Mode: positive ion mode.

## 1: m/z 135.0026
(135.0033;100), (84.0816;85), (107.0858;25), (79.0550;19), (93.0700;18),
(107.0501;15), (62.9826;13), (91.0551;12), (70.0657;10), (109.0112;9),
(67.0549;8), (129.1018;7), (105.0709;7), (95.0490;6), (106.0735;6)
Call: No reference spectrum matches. Formula: undetermined.

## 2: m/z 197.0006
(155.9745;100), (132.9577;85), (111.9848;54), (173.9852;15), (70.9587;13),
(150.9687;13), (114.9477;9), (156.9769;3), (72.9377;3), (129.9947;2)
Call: Reads as inorganic or metal-containing ion.

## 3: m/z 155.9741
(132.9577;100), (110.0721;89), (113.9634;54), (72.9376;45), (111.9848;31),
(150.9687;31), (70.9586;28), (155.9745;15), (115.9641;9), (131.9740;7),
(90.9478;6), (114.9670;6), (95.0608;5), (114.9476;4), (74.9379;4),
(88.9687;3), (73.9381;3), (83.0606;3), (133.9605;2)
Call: Reads as inorganic or metal-containing ion.

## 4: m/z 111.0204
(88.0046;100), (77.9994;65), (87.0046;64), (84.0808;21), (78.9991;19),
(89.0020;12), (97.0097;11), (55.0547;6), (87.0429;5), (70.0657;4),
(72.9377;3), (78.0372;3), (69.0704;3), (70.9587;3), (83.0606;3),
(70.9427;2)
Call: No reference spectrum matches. Formula: undetermined.

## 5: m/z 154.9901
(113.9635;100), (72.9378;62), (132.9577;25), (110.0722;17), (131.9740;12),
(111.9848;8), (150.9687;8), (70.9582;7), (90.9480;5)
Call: Reads as inorganic or metal-containing ion.

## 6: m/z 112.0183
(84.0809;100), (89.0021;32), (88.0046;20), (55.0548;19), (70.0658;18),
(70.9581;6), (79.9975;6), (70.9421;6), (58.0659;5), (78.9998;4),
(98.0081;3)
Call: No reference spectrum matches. Formula: undetermined.

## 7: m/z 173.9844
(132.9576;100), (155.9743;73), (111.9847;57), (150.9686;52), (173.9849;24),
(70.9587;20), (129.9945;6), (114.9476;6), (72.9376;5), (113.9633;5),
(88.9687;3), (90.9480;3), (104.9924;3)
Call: Reads as inorganic or metal-containing ion.

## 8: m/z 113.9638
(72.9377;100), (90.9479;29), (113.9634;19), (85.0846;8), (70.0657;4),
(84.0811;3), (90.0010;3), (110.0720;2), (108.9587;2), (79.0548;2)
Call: Probably not a sample metabolite as such: iron adduct ion, FeC2H4NO+.

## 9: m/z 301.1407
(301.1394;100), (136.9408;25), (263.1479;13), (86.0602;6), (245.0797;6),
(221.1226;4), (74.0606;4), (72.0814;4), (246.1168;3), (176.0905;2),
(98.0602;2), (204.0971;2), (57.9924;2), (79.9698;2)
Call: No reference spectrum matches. Formula: undetermined. Neutral losses: C4H8 to 245.0797. Fragments with one fitting formula: 98.0602 C5H8NO+, 86.0602 C4H8NO+, 74.0606 C3H8NO+, 72.0814 C4H10N+.

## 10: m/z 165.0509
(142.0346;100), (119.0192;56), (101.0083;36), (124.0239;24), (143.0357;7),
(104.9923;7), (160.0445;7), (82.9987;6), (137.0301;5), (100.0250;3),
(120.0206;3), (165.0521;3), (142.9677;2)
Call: Probably not a sample metabolite as such: magnesium adduct ion, MgC6H9N2O2+.

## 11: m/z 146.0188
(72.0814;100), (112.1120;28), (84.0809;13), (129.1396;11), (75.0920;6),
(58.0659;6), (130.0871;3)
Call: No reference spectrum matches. Formula: undetermined.

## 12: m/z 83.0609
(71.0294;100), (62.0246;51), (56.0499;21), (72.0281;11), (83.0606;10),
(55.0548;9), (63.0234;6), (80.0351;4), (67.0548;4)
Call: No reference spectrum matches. Formula: undetermined. Neutral losses: HCN to 56.0499. Fragments with one fitting formula: 56.0499 C3H6N+, 55.0548 C4H7+.

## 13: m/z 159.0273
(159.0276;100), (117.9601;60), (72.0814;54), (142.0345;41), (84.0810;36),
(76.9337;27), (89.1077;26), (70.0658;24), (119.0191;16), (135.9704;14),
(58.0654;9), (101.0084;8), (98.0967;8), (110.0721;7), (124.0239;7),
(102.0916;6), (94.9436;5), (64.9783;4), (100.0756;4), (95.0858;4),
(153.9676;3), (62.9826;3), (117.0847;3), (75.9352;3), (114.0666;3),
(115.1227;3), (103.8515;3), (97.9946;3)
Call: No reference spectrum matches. Formula: undetermined.

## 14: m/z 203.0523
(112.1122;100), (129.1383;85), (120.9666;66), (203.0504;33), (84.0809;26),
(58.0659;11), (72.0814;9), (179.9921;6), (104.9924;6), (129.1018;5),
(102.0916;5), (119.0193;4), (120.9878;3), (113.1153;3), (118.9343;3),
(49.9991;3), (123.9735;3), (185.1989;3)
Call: Reads as inorganic or metal-containing ion. A better scan would help confirm this.

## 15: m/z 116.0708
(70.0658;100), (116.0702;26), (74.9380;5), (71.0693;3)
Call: C5H10NO2+; most likely C5H9NO2 as [M+H]+. No structure assigned. Class: Carboxylic acids and derivatives.
Structure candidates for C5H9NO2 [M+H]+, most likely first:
Proline, O=C(O)C1CCCN1 (0.34)
2-amino-3-methylbut-3-enoic acid, C=C(C)C(N)C(=O)O (0.03)
Allylglycine, C=CCC(N)C(=O)O (0.03)
none of these (0.60)
Assigned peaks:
70.0658 = C4H8N+ (loss of CH2O2)
116.0702 = C5H10NO2+ (precursor)

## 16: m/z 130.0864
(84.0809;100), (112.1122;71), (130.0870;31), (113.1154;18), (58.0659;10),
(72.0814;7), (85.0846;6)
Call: Tentatively Pipecolic acid, O=C(O)C1CCCCN1 (C6H11NO2, [M+H]+). Class: Carboxylic acids and derivatives.
Structure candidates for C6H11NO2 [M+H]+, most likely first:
Pipecolic acid, O=C(O)C1CCCCN1 (0.59)
none of these (0.41)
Assigned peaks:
58.0659 = C3H8N+ (loss of C3H4O2)
72.0814 = C4H10N+ (loss of C2H2O2)
84.0809 = C5H10N+ (loss of CH2O2)
130.0870 = C6H12NO2+ (precursor)

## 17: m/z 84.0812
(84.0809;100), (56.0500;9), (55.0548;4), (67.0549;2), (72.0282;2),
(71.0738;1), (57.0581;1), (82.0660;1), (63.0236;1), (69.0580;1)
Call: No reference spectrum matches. Formula: undetermined. Neutral losses: NH3 to 67.0549, C2H4 to 56.0500. Fragments with one fitting formula: 67.0549 C5H7+, 56.0500 C3H6N+, 55.0548 C4H7+.

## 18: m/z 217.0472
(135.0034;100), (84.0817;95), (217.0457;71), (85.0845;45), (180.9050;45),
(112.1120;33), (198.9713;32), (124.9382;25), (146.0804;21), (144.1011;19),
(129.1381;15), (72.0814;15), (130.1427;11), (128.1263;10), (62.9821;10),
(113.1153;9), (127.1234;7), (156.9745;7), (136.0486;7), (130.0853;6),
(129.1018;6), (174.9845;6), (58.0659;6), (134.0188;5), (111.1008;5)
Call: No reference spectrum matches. Formula: undetermined. Fragments with one fitting formula: 72.0814 C4H10N+.

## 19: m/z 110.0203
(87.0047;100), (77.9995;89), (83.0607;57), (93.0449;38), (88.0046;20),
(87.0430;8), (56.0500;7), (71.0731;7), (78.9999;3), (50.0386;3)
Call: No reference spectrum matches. Formula: undetermined.

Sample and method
Organism listed for the study: Rattus norvegicus
Acquired on: Thermo Q Exactive HF-X Orbitrap
This injection: method: positive ion mode, reversed phase HSS T3; material: Rat H9C2 cell line; chromatography: Reversed phase; ACQUITY UPLC HSS T3 (100 x 2.1mm,1.8um)
Data set: The metabolic effects of succinylation and desuccinylation of HADHB at lysine 292
Accession: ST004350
